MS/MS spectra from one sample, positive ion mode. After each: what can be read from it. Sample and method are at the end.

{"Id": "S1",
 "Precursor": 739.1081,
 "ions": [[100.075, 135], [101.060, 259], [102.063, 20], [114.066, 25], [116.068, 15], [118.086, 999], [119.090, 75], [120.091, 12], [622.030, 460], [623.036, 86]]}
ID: Low-mass fragments fit 118.086 C5H12NO2+, 101.060 C5H9O2+. No formula scored well. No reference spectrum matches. Retention time: 0.3 min.

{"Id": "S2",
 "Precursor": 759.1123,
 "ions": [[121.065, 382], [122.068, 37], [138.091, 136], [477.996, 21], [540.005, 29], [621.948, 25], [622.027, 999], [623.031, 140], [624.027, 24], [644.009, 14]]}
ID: Low-mass fragments fit 138.091 C8H12NO+, 121.065 C8H9O+. No formula scored well. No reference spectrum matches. Retention time: 0.3 min.

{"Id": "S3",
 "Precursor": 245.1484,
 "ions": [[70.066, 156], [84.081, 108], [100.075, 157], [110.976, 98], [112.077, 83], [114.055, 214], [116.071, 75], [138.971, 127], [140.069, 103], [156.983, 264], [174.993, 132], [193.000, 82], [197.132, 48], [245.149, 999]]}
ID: Low-mass fragments fit 114.055 C5H8NO2+, 84.081 C5H10N+. No formula scored well. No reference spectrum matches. Retention time: 0.4 min.

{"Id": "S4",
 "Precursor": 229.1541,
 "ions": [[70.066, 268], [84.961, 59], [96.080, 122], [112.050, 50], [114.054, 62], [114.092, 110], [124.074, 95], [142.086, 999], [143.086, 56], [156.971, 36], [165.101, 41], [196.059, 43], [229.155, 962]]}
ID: Tentative composition C11H21N2O3+. A better scan would help confirm this. Retention time: 0.4 min.
Possible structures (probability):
Tmap, CC(C(=O)N1CCCC1C(=O)[O-])[N+](C)(C)C as [M]+ 0.30
C[N+](C)(C)CCC(=O)N1CCCC1C(=O)O as [M]+ (in silico) 0.04
none of these 0.66
Peaks:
m/z 229.155 C11H21N2O3+ (precursor)
m/z 142.086 C7H12NO2+
m/z 114.092 C6H12NO+
m/z 114.054 C5H8NO2+
m/z 96.080 C6H10N+
m/z 70.066 C4H8N+

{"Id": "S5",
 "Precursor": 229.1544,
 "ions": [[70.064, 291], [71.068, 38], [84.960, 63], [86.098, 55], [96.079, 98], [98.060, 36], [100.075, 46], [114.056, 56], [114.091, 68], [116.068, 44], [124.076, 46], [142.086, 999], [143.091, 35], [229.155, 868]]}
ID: [M]+ of C11H21N2O3; best candidate, uncertain: Tmap, CC(C(=O)N1CCCC1C(=O)[O-])[N+](C)(C)C. Retention time: 0.4 min.
Possible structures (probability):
Tmap, CC(C(=O)N1CCCC1C(=O)[O-])[N+](C)(C)C as [M]+ 0.66
C[N+](C)(C)CCC(=O)N1CCCC1C(=O)O as [M]+ (in silico) 0.03
none of these 0.31
Peaks:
m/z 229.155 C11H21N2O3+ (precursor)
m/z 142.086 C7H12NO2+
m/z 124.076 C7H10NO+
m/z 114.091 C6H12NO+
m/z 100.075 C5H10NO+
m/z 70.064 C4H8N+

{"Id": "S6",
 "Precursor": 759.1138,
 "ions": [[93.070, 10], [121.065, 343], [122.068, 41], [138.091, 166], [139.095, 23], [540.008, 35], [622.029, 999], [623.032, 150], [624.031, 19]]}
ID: Low-mass fragments fit 138.091 C8H12NO+, 121.065 C8H9O+. No formula scored well. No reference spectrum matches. Retention time: 0.5 min.

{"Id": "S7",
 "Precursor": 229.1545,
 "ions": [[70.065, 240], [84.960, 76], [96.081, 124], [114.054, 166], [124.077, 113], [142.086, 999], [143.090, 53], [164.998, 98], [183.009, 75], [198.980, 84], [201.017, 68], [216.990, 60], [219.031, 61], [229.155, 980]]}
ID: Ion formula C11H21N2O3+; adduct and structure open. A better scan would help confirm this. Retention time: 0.6 min.
Possible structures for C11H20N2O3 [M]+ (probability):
Tmap, CC(C(=O)N1CCCC1C(=O)[O-])[N+](C)(C)C 0.25
none of these 0.75
Peaks:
m/z 229.155 C11H21N2O3+ (precursor)
m/z 142.086 C7H12NO2+
m/z 114.054 C5H8NO2+
m/z 96.081 C6H10N+
m/z 70.065 C4H8N+

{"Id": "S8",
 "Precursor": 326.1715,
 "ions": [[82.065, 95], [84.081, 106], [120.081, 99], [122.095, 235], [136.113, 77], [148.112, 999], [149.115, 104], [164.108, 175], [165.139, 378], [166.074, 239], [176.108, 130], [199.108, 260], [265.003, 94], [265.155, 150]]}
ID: Low-mass fragments fit 148.112 C10H14N+, 120.081 C8H10N+, 84.081 C5H10N+, 82.065 C5H8N+. No formula scored well. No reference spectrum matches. Retention time: 0.6 min.

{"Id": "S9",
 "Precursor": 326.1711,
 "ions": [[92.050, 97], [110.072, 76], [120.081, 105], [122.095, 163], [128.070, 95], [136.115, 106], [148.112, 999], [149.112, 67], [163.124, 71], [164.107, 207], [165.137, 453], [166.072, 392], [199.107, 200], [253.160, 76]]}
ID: Tentative composition C15H24N3O5+. This ion alone may not settle the call. Retention time: 0.7 min.
Peaks:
m/z 199.107 C9H15N2O3+
m/z 166.072 C5H12NO5+
m/z 164.107 C10H14NO+
m/z 148.112 C10H14N+
m/z 128.070 C6H10NO2+
m/z 122.095 C8H12N+
m/z 120.081 C8H10N+
m/z 110.072 C5H8N3+

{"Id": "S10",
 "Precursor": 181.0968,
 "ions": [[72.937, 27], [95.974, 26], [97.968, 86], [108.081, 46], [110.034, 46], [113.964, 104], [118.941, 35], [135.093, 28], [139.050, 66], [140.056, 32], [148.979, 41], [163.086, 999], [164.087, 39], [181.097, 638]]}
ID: Tentative composition C9H13N2O2+. This spectrum alone may not be enough to confirm it. Retention time: 0.7 min.
Peaks:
m/z 181.097 C9H13N2O2+ (precursor)
m/z 163.086 C9H11N2O+
m/z 139.050 C6H7N2O2+
m/z 108.081 C7H10N+

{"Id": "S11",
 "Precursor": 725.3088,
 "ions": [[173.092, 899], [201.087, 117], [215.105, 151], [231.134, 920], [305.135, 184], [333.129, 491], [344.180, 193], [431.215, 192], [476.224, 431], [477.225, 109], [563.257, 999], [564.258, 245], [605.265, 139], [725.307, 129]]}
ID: Tentative composition C29H49N4O17+. Retention time: 1.0 min.
Peaks:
m/z 725.307 C29H49N4O17+ (precursor)
m/z 476.224 C20H34N3O10+
m/z 431.215 C20H33NO9+•
m/z 344.180 C15H26N3O6+
m/z 333.129 C13H21N2O8+
m/z 305.135 C12H21N2O7+
m/z 231.134 C10H19N2O4+
m/z 215.105 C12H13N3O+•
m/z 201.087 C8H13N2O4+
m/z 173.092 C7H13N2O3+

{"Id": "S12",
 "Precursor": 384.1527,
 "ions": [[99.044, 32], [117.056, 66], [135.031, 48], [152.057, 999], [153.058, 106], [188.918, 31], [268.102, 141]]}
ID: Tentative composition C15H22N5O7+. Likely class: Purine nucleosides. Retention time: 1.2 min.
Possible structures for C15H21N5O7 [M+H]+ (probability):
Nc1nc2c(ncn2C2CC(O)C(CO)O2)c(=O)n1C1CC(O)C(CO)O1 (in silico) 0.14
none of these 0.86
Peaks:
m/z 152.057 C5H6N5O+

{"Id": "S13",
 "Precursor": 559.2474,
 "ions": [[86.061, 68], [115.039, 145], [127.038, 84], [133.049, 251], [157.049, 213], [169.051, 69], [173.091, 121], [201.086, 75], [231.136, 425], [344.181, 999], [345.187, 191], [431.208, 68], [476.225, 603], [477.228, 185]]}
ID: Low-mass fragments fit 169.051 C9H5N4+, 157.049 C7H9O4+, 115.039 C5H7O3+. No formula scored well. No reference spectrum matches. Retention time: 2.2 min.

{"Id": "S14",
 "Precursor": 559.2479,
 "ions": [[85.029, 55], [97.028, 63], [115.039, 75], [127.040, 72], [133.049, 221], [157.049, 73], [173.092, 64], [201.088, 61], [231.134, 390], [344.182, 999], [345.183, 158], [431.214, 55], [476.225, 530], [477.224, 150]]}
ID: Low-mass fragments fit 173.092 C7H13N2O3+, 157.049 C7H9O4+, 133.049 C5H9O4+, 115.039 C5H7O3+, 97.028 C5H5O2+. No formula scored well. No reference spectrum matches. Retention time: 2.2 min.

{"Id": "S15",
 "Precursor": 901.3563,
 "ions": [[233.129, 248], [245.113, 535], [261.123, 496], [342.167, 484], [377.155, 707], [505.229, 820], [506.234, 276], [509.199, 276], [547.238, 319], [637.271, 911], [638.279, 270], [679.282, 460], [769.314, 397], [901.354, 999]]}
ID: Precursor loses C5H8O4 to 769.314. No formula scored well. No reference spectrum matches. Retention time: 2.3 min.

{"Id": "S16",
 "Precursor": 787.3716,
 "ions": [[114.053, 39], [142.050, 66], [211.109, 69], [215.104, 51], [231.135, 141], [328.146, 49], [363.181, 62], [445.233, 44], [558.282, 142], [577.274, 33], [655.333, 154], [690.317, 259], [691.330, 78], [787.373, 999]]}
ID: Low-mass fragments fit 142.050 C6H8NO3+. No formula scored well. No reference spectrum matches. Retention time: 2.4 min.

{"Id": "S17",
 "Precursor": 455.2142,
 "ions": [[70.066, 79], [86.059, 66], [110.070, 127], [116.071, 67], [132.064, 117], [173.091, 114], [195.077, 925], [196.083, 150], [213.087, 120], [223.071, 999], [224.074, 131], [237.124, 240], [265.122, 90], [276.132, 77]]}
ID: Low-mass fragments fit 116.071 C5H10NO2+, 86.059 C4H8NO+. No formula scored well. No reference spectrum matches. Retention time: 2.5 min.

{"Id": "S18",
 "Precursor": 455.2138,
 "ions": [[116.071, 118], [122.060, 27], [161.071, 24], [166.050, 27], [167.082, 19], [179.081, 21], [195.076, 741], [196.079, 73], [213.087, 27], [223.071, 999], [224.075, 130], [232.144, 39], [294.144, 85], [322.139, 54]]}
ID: Low-mass fragments fit 116.071 C5H10NO2+. Formula candidates: C20H31N4O8+ (score 0.28, explains 83%). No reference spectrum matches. Retention time: 2.5 min.

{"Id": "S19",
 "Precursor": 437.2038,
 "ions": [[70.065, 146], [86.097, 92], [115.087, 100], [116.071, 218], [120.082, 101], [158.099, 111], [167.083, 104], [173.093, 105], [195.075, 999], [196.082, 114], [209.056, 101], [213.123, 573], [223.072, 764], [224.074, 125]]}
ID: Ion C20H29N4O7+, likely [M+H]+ of C20H28N4O7; structure open. A better scan would help confirm this. Retention time: 2.5 min.
Peaks:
m/z 223.072 C10H11N2O4+
m/z 213.123 C10H17N2O3+
m/z 209.056 C9H9N2O4+
m/z 195.075 C9H11N2O3+
m/z 116.071 C5H10NO2+
m/z 115.087 C5H11N2O+
m/z 86.097 C5H12N+
m/z 70.065 C4H8N+

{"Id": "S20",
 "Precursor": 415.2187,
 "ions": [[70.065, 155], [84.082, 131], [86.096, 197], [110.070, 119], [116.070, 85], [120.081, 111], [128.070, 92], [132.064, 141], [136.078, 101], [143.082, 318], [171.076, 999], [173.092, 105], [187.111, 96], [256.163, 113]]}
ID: Tentative composition C18H31N4O7+. Retention time: 2.5 min.
Possible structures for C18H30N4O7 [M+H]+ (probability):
CC(=O)NC(C)C(=O)NCC(=O)NC(CC(C)C)C(=O)N1CC(O)CC1C(=O)O (in silico) 0.20
none of these 0.80
Peaks:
m/z 187.111 C13H15O+
m/z 173.092 C7H13N2O3+
m/z 171.076 C7H11N2O3+
m/z 143.082 C6H11N2O2+
m/z 128.070 C6H10NO2+
m/z 120.081 C8H10N+
m/z 116.070 C5H10NO2+
m/z 110.070 C5H8N3+
m/z 86.096 C5H12N+
m/z 70.065 C4H8N+

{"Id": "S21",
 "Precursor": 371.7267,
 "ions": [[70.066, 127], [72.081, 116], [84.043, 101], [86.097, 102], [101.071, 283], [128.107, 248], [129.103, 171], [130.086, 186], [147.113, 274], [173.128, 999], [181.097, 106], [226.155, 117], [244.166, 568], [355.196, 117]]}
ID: Low-mass fragments fit 147.113 C6H15N2O2+, 130.086 C6H12NO2+, 128.107 C7H14NO+, 101.071 C4H9N2O+, 86.097 C5H12N+, 72.081 C4H10N+. No formula scored well. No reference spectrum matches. Retention time: 2.6 min.

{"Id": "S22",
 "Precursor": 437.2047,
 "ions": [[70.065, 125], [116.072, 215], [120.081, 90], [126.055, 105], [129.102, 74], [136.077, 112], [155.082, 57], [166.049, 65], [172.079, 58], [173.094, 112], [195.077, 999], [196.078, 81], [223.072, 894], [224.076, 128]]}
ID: Tentative composition C20H29N4O7+. Retention time: 2.6 min.

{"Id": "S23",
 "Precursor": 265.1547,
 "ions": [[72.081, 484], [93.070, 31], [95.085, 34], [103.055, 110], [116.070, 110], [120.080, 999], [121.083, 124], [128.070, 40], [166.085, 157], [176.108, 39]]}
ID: Ion formula C14H21N2O3+; adduct and structure open. Retention time: 2.7 min.

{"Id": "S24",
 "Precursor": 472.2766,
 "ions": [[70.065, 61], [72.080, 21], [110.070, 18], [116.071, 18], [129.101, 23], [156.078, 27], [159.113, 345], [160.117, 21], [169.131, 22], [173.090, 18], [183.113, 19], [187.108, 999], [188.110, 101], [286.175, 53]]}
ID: Tentative composition C21H38N5O7+. Retention time: 2.8 min.
Peaks:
m/z 286.175 C13H24N3O4+
m/z 187.108 C8H15N2O3+
m/z 159.113 C7H15N2O2+
m/z 70.065 C4H8N+

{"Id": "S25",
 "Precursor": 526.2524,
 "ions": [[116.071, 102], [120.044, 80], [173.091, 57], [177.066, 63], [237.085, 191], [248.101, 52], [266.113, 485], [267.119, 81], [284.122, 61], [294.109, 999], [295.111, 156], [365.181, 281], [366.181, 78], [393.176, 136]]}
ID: Low-mass fragments fit 120.044 C7H6NO+, 116.071 C5H10NO2+. No formula scored well. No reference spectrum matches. Retention time: 2.8 min.

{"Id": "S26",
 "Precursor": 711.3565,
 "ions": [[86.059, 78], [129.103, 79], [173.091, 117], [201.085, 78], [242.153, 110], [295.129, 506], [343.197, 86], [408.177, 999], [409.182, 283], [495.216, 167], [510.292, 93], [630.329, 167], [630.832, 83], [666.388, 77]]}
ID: Low-mass fragments fit 173.091 C7H13N2O3+, 129.103 C6H13N2O+, 86.059 C4H8NO+. No formula scored well. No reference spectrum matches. Retention time: 2.8 min.

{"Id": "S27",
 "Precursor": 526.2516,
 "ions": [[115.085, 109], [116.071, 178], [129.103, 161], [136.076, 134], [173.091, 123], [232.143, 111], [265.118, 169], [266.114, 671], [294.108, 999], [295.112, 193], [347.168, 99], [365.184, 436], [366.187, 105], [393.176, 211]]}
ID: Low-mass fragments fit 136.076 C8H10NO+, 129.103 C6H13N2O+. No formula scored well. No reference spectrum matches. Retention time: 2.8 min.

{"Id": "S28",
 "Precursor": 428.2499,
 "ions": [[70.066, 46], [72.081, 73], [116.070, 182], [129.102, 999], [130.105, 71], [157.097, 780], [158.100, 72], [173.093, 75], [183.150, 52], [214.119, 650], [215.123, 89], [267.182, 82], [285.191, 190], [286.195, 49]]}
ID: Tentatively CC(C)C(NC(=O)CN)C(=O)NCC(=O)NC(C(=O)N1CCCC1C(=O)O)C(C)C or a related isomer (C19H33N5O6, [M+H]+). Likely class: Polypeptides. Retention time: 2.9 min.
Possible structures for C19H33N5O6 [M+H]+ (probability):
CC(C)C(NC(=O)CN)C(=O)NCC(=O)NC(C(=O)N1CCCC1C(=O)O)C(C)C 0.61
none of these 0.39
Peaks:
m/z 285.191 C13H25N4O3+
m/z 214.119 C9H16N3O3+
m/z 183.150 C10H19N2O+
m/z 173.093 C7H13N2O3+
m/z 157.097 C7H13N2O2+
m/z 129.102 C6H13N2O+
m/z 116.070 C5H10NO2+
m/z 72.081 C4H10N+

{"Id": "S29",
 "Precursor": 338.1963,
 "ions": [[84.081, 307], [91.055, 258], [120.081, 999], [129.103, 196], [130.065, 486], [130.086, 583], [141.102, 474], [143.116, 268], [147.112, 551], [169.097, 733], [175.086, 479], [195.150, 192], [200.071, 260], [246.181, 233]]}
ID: Low-mass fragments fit 147.112 C6H15N2O2+, 141.102 C7H13N2O+, 130.086 C6H12NO2+, 130.065 C9H8N+, 129.103 C6H13N2O+, 120.081 C8H10N+, 84.081 C5H10N+. No formula scored well. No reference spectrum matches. Retention time: 2.9 min.

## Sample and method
Species: Acinonyx jubatus
Acquired on: maXis
Method: C18 positive ESI maXis
Treatment: diet change to new meat diet
Material: feces
Time: DAY 21
Health: healthy
Data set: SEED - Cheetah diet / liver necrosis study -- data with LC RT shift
